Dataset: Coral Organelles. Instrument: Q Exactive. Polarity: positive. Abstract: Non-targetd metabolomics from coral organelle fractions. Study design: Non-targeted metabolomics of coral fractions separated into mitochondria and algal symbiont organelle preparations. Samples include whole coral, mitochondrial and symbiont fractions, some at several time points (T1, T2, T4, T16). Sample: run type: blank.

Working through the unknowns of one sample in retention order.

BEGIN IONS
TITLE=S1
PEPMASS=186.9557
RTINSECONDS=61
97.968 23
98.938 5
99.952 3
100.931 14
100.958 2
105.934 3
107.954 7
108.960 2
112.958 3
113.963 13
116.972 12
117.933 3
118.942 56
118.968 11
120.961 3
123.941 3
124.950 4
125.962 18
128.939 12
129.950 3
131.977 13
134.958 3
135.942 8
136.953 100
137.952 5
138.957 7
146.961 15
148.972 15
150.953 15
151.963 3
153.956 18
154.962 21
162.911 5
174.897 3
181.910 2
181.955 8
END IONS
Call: Reads as inorganic or metal-containing ion. Estimated probability 0.80.

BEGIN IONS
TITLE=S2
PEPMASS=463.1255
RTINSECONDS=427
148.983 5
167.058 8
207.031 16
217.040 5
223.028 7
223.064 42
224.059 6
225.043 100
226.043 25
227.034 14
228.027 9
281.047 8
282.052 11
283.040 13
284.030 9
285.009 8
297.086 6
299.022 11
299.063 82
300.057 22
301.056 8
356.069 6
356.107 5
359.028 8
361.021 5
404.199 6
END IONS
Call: Reads as siloxane background ion. Estimated probability 0.95.

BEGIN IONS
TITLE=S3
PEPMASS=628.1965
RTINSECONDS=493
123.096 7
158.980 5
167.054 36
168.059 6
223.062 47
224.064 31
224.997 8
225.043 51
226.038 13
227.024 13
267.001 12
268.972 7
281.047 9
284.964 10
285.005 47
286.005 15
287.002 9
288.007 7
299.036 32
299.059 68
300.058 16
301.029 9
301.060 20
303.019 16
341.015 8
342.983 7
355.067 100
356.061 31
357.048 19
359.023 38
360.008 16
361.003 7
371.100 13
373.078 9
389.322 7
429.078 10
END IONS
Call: Reads as siloxane background ion. This scan alone may not settle the call. Estimated probability 0.93.

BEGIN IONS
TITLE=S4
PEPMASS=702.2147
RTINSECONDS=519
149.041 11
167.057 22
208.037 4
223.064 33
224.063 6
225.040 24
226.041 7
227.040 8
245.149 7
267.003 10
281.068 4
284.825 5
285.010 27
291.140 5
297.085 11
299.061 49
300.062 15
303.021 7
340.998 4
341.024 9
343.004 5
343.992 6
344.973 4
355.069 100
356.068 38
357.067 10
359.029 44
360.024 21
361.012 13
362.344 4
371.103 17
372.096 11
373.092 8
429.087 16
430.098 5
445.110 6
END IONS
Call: Reads as siloxane background ion. Estimated probability 0.95.

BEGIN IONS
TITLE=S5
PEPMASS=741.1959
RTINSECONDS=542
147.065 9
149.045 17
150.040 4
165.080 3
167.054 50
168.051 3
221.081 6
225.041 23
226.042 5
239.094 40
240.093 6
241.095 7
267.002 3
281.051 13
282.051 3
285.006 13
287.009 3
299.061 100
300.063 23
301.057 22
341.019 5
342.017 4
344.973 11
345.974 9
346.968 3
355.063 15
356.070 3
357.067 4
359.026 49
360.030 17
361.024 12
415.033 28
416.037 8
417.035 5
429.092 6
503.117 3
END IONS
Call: No confident match or formula.

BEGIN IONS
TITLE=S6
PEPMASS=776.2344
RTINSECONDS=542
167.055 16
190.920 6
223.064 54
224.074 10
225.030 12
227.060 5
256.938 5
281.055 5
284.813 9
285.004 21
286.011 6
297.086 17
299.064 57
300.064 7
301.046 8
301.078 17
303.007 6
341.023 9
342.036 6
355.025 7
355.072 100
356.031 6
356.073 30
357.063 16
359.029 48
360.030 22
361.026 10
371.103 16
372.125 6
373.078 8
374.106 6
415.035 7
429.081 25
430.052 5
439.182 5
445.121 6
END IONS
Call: Reads as siloxane background ion. Estimated probability 0.95.

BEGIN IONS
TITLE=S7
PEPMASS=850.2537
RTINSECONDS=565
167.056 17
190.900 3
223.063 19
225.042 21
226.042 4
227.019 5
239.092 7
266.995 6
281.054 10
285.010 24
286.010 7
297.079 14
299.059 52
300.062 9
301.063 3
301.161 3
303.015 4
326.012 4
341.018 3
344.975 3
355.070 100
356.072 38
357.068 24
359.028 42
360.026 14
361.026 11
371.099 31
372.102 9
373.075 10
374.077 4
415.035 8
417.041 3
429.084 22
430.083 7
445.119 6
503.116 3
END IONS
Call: Reads as siloxane background ion. Estimated probability 0.95.

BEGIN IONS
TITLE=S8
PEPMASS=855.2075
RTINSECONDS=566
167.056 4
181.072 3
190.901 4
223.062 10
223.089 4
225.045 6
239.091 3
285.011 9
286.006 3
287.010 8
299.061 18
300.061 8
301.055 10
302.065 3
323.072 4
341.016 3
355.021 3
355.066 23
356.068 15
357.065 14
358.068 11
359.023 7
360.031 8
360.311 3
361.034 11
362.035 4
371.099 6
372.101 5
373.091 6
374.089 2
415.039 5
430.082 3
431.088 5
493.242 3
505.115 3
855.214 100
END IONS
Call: Reads as siloxane background ion. Estimated probability 0.95.

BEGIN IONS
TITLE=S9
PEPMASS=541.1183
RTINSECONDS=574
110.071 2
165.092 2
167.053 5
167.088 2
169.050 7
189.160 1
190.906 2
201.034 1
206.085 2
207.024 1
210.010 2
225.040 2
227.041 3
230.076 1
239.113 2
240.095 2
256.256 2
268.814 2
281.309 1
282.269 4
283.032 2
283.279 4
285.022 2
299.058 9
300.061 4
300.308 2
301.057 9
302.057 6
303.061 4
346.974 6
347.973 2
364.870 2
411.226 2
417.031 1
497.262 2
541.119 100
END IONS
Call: Unknown.

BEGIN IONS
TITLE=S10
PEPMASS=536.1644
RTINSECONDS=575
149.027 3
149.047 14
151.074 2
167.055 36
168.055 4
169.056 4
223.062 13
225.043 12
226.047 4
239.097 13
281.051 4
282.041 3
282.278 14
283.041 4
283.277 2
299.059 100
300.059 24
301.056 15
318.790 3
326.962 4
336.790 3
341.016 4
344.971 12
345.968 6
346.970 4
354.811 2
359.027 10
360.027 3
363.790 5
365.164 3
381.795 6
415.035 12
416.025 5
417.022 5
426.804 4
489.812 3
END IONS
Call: Reads as siloxane background ion. Estimated probability 0.95.

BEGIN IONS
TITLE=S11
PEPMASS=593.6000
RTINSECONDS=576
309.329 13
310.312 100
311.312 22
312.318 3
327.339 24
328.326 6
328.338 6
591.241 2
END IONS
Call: Tentative composition C38H77N2O2+. This scan alone may not settle the call. Estimated probability 0.70.
Structure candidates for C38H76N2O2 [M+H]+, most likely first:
  CCCCCCCCCCCCCCCCCC(=O)NCCNC(=O)CCCCCCCCCCCCCCCCC (32%)
  CC(C)CCCCCCCCCCCCCCC(=O)NCCNC(=O)CCCCCCCCCCCCCCC(C)C (3%)
  other (65%)
Assigned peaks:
  310.312 C20H40NO+

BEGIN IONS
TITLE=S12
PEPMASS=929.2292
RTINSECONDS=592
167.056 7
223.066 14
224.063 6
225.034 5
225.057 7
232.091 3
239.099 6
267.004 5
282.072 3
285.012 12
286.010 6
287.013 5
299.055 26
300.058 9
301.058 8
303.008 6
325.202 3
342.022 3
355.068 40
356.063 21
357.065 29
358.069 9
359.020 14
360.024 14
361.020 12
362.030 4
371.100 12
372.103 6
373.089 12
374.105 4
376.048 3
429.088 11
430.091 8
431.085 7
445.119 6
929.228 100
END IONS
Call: Reads as siloxane background ion. Estimated probability 0.95.

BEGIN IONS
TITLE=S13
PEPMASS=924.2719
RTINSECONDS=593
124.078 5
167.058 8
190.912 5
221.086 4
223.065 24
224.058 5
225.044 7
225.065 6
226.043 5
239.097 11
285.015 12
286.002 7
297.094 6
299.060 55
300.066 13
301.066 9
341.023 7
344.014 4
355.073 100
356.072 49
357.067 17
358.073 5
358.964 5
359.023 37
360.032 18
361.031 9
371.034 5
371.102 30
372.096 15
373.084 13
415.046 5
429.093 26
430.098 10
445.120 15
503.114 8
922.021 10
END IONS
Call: Reads as siloxane background ion. Estimated probability 0.95.

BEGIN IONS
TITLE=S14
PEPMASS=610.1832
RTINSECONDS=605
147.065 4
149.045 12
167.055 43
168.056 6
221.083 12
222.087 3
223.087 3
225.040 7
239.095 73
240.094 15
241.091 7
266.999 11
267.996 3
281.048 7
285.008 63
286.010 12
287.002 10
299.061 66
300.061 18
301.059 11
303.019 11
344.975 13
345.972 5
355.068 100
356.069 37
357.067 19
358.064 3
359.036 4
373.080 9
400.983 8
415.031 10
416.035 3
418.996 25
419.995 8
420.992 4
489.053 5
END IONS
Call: Reads as siloxane background ion. Estimated probability 0.95.

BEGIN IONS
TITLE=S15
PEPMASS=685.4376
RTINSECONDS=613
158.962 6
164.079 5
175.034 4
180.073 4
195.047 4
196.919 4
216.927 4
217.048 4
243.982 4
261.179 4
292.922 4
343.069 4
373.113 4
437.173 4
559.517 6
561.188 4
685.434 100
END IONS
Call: The ion is C42H63NaO4P+. This ion alone may not settle the call.
